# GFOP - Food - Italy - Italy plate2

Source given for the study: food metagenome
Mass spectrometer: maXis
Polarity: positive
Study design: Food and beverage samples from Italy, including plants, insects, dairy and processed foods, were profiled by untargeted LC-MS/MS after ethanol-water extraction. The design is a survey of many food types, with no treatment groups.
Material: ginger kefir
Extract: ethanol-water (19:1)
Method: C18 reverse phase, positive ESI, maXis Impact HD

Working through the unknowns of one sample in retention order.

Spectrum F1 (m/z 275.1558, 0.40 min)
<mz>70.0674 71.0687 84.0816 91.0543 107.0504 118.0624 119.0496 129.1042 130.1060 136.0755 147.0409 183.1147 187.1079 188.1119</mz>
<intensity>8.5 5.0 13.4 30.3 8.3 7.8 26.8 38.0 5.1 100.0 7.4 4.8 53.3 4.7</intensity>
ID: Small ions: 91.0543 C7H7+, 84.0816 C5H10N+. Possible markers: 91.0543 (benzyl or tropylium).

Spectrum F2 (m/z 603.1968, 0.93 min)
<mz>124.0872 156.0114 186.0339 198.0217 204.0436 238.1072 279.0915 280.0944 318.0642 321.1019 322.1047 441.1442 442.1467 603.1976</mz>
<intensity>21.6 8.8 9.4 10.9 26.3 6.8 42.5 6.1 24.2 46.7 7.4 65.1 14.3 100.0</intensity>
<label>"C6H10N3+" "C6H6NO2S+" "" "C8H8NO3S+" "C6H10N3O3S+" "C12H16NO4+" "C12H15N4O2S+" "" "C12H16NO7S+" "" "" "" "" "C24H35N4O12S+ (precursor)"</label>
ID: Tentatively Cc1cc(C)nc(NS(=O)(=O)c2ccc(NC3OC(CO)C(OC4OC(CO)C(O)C(O)C4O)C(O)C3O)cc2)n1 or a related isomer (C24H34N4O12S, [M+H]+).
Structure candidates for C24H34N4O12S [M+H]+, most likely first: Cc1cc(C)nc(NS(=O)(=O)c2ccc(NC3OC(CO)C(OC4OC(CO)C(O)C(O)C4O)C(O)C3O)cc2)n1 63% | none of these 37%

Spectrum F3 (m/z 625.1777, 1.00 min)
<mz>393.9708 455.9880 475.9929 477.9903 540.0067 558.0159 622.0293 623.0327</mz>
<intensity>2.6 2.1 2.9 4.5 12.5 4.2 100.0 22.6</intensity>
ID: Composition C28H33O16+; not identified further. Much of the strong signal is not assigned to this ion.

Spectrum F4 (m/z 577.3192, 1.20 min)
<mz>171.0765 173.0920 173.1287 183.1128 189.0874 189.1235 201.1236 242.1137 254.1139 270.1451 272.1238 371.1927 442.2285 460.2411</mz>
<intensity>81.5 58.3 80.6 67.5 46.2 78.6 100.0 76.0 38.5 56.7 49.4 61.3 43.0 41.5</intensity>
<label>"C7H11N2O3+" "C7H13N2O3+" "C8H17N2O2+" "C9H15N2O2+" "C7H13N2O4+" "C8H17N2O3+" "C9H17N2O3+" "C10H16N3O4+" "C11H16N3O4+" "C12H20N3O4+" "" "" "" "C19H34N5O8+"</label>
ID: [M+H]+ of C24H44N6O10; probably CC(NC(=O)C(NC(=O)C(CO)NC(=O)C(NC(=O)C(N)C(C)C)C(C)O)C(C)O)C(=O)NC(C(=O)O)C(C)C or a near isomer.
Structure candidates for C24H44N6O10 [M+H]+, most likely first: CC(NC(=O)C(NC(=O)C(CO)NC(=O)C(NC(=O)C(N)C(C)C)C(C)O)C(C)O)C(=O)NC(C(=O)O)C(C)C 71% | none of these 29%

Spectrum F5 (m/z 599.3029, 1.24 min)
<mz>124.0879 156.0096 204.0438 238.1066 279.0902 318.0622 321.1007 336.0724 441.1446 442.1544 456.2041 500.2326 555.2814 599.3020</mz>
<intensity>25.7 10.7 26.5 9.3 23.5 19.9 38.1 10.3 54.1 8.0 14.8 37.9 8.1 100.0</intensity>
<label>"C6H10N3+" "" "" "" "" "" "" "C13H15NNaO8+" "" "C15H25N5NaO9+" "" "C19H35N5NaO9+ loss of C5H9NO" "" "C24H44N6NaO10+ (precursor)"</label>
ID: Composition C24H44N6NaO10+; not identified further. Another ion of the same compound would help confirm this.

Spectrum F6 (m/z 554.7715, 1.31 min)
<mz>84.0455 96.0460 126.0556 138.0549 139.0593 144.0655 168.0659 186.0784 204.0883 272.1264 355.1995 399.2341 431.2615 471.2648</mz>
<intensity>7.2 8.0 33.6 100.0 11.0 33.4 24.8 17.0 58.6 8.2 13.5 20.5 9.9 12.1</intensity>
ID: Small ions: 144.0655 C6H10NO3+, 84.0455 C4H6NO+.

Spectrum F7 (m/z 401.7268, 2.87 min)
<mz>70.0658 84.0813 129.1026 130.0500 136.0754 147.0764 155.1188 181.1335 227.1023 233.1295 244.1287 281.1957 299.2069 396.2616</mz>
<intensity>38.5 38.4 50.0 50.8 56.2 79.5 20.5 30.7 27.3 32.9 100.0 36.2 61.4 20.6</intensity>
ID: Small ions: 155.1188 C8H15N2O+, 147.0764 C5H11N2O3+, 130.0500 C5H8NO3+, 84.0813 C5H10N+, 70.0658 C4H8N+. Possible markers: 84.0813 (lysine or pipecolate immonium), 70.0658 (proline immonium).

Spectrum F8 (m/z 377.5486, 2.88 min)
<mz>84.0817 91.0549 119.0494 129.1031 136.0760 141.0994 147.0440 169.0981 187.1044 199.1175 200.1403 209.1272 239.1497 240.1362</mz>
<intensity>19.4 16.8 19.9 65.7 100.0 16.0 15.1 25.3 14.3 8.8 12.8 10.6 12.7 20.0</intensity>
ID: Small ions: 129.1031 C6H13N2O+, 91.0549 C7H7+, 84.0817 C5H10N+. Possible markers: 91.0549 (benzyl or tropylium), 84.0817 (lysine or pipecolate immonium).

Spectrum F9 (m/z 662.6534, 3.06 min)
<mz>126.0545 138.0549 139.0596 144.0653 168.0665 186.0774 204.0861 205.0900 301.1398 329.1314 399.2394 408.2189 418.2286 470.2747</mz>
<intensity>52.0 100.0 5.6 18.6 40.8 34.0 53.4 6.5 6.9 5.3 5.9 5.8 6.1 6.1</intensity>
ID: Small ions: 168.0665 C8H10NO3+, 144.0653 C6H10NO3+.

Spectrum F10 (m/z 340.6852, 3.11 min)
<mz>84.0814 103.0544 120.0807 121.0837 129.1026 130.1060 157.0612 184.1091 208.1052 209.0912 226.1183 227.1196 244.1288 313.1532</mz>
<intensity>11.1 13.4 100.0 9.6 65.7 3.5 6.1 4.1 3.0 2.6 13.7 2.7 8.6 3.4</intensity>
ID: Small ions: 120.0807 C8H10N+, 103.0544 C8H7+, 84.0814 C5H10N+. Possible markers: 120.0807 (phenylalanine immonium).

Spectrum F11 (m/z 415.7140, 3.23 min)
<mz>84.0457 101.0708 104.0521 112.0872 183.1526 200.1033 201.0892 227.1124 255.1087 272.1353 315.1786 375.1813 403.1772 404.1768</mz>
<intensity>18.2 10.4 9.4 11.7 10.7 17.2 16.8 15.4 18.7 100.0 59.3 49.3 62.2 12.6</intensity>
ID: Small ions: 101.0708 C4H9N2O+, 84.0457 C4H6NO+. Possible markers: 84.0457 (glutamate or glutamine fragment).

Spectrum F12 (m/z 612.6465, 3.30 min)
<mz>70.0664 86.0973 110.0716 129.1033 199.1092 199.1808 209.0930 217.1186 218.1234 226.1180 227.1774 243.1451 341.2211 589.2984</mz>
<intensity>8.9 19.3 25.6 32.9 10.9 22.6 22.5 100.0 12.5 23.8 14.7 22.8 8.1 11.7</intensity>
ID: Small ions: 129.1033 C6H13N2O+, 86.0973 C5H12N+, 70.0664 C4H8N+. Possible markers: 86.0973 (leucine or isoleucine immonium).

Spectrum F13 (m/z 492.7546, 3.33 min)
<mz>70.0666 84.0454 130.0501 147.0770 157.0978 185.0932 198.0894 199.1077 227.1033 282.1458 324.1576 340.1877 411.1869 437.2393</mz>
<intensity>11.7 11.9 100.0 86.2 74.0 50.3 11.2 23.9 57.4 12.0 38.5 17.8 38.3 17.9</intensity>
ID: Small ions: 130.0501 C5H8NO3+, 84.0454 C4H6NO+.

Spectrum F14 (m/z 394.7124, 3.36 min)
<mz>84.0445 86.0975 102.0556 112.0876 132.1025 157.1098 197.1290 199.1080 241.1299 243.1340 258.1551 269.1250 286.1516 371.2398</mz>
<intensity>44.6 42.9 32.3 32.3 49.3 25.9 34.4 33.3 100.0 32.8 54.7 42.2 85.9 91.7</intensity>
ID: Small ions: 102.0556 C4H8NO2+, 86.0975 C5H12N+, 84.0445 C4H6NO+. Possible markers: 86.0975 (leucine or isoleucine immonium), 84.0445 (glutamate or glutamine fragment).

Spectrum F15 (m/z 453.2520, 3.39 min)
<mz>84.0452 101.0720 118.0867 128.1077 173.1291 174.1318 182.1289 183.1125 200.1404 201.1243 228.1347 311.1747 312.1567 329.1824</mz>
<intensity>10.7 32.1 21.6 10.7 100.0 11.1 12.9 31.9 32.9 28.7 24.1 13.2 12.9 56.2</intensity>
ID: Small ions: 118.0867 C5H12NO2+, 101.0720 C4H9N2O+, 84.0452 C4H6NO+.

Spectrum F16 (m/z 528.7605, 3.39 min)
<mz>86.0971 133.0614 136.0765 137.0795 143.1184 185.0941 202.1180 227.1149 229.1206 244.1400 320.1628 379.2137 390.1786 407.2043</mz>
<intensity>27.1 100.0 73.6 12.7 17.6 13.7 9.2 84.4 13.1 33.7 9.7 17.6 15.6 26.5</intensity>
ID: Small ions: 136.0765 C8H10NO+, 86.0971 C5H12N+. Possible markers: 136.0765 (tyrosine immonium), 86.0971 (leucine or isoleucine immonium).

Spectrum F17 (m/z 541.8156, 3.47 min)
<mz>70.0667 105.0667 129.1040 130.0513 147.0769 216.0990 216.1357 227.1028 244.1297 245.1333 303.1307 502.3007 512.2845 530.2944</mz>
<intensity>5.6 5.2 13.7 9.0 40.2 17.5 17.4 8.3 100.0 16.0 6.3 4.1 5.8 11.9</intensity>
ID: Small ions: 147.0769 C5H11N2O3+, 130.0513 C5H8NO3+.

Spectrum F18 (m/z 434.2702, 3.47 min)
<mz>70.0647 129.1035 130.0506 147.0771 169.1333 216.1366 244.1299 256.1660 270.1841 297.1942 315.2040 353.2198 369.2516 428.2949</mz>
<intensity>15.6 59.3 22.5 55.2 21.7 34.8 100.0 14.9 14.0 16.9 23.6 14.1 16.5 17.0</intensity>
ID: Small ions: 130.0506 C5H8NO3+, 129.1035 C6H13N2O+, 70.0647 C4H8N+. Possible markers: 70.0647 (proline immonium).

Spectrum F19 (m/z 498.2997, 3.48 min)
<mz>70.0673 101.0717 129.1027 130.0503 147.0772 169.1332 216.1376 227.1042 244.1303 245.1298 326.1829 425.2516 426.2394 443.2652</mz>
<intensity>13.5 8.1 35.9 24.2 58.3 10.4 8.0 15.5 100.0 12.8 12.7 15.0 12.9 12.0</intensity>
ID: Small ions: 130.0503 C5H8NO3+, 101.0717 C4H9N2O+.

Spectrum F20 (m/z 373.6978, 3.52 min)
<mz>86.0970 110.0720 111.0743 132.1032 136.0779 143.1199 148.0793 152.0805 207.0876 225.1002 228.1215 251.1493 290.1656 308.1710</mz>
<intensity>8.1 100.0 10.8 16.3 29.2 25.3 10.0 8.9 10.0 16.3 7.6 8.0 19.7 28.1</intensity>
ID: Small ions: 132.1032 C6H14NO2+, 86.0970 C5H12N+.

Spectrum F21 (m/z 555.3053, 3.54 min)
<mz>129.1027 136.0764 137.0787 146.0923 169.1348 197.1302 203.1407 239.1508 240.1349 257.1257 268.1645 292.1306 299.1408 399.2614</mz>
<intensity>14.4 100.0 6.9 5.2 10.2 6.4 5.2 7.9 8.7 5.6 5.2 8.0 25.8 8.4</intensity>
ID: Small ions: 169.1348 C9H17N2O+, 146.0923 C5H12N3O2+.

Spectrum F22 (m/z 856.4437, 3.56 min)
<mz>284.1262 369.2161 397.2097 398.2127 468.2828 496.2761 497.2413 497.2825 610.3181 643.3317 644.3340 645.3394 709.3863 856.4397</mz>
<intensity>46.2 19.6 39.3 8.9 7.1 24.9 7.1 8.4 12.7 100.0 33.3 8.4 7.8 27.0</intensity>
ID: C37H62N9O14+; most likely C37H61N9O14 as [M+H]+. No structure assigned.
Structure candidates for C37H61N9O14 [M+H]+, most likely first: CCC(C)C(NC(=O)C(CCC(=O)O)NC(=O)CNC(=O)C1CCCN1C(=O)C(NC(=O)C(N)CC(N)=O)C(C)C)C(=O)NC(C(=O)NC(CCC(=O)O)C(=O)O)C(C)C (in silico) 7% | CC(C)CC(NC(=O)C(CCC(=O)O)NC(=O)CNC(=O)C1CCCN1C(=O)C(NC(=O)C(N)CC(N)=O)C(C)C)C(=O)NC(C(=O)NC(CCC(=O)O)C(=O)O)C(C)C (in silico) 4% | none of these 89%

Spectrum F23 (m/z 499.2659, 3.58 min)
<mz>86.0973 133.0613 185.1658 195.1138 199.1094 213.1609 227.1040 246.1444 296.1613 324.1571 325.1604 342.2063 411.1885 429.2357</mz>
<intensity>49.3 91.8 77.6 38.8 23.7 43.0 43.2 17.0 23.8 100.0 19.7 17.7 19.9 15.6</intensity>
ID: Small ions: 86.0973 C5H12N+. Possible markers: 86.0973 (leucine or isoleucine immonium). Formula candidates: C24H39N2O9+ 0.13.

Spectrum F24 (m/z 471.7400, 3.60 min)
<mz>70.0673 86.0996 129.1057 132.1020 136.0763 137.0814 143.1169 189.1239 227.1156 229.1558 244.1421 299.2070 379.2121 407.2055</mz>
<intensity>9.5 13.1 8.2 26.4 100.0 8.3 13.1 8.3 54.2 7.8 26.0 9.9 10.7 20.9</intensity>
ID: No annotation.

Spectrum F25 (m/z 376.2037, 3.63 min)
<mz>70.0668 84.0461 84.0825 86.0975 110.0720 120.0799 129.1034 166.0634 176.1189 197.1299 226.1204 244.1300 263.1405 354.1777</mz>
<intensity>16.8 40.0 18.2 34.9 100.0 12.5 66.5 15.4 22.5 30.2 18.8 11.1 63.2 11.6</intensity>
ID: Small ions: 129.1034 C6H13N2O+, 86.0975 C5H12N+. Possible markers: 86.0975 (leucine or isoleucine immonium).

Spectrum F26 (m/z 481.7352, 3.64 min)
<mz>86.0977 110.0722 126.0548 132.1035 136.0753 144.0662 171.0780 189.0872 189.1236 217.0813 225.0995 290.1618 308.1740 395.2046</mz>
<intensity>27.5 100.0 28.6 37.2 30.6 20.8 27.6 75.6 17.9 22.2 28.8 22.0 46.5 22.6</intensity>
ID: Small ions: 144.0662 C6H10NO3+, 86.0977 C5H12N+. Possible markers: 86.0977 (leucine or isoleucine immonium).

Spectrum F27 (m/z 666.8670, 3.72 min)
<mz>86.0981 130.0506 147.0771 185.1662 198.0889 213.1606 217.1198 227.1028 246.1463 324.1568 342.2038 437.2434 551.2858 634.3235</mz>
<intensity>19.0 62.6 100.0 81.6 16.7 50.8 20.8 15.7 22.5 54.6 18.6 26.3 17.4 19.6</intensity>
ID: Small ions: 130.0506 C5H8NO3+.

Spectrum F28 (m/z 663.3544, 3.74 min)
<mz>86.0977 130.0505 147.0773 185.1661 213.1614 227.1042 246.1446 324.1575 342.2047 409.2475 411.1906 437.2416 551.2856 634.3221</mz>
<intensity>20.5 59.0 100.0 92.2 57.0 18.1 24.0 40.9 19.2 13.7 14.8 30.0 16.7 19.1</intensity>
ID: Small ions: 130.0505 C5H8NO3+, 86.0977 C5H12N+. Possible markers: 86.0977 (leucine or isoleucine immonium).

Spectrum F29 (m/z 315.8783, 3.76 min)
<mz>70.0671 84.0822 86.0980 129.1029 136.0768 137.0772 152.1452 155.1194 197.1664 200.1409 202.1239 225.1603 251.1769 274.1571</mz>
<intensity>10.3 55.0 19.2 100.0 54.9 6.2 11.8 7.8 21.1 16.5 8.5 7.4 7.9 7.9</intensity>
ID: Unassigned.
